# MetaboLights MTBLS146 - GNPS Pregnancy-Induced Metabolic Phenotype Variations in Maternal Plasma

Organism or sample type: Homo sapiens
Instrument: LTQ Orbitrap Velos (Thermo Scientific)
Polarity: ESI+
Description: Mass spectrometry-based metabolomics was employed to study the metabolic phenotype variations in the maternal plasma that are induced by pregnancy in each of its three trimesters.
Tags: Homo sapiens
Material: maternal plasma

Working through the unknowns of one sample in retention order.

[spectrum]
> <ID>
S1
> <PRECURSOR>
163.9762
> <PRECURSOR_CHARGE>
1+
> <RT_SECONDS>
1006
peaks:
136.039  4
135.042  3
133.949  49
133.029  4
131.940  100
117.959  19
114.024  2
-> Likely inorganic or metal-containing ion. A better scan would help confirm this.

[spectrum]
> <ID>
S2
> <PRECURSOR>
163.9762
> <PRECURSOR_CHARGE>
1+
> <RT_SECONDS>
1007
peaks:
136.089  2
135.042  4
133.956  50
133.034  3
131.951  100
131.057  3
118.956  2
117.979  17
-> Likely inorganic or metal-containing ion.

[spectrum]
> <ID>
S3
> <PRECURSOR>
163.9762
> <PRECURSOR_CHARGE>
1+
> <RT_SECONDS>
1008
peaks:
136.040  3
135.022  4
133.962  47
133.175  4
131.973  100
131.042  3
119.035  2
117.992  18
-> Likely inorganic or metal-containing ion. A better scan would help confirm this.

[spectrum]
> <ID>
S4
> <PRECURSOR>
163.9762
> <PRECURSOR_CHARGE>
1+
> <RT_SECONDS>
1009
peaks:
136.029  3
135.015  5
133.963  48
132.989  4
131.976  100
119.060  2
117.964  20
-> Likely inorganic or metal-containing ion. A better scan would help confirm this.

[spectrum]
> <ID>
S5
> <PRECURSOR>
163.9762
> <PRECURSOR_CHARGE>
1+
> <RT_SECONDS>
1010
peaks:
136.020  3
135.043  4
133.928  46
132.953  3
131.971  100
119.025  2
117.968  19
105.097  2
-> Likely inorganic or metal-containing ion. A better scan would help confirm this.

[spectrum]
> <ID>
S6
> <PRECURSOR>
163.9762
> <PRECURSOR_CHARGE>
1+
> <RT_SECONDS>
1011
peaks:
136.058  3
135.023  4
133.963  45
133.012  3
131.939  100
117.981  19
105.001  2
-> Likely inorganic or metal-containing ion. A better scan would help confirm this.

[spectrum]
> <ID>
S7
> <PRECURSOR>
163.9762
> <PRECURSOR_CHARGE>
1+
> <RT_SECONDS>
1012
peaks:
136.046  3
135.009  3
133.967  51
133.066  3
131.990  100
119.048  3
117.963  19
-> Likely inorganic or metal-containing ion. A better scan would help confirm this.

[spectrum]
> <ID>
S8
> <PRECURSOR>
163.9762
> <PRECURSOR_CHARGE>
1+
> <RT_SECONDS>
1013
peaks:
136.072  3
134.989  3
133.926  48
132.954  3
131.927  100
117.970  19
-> Likely inorganic or metal-containing ion.
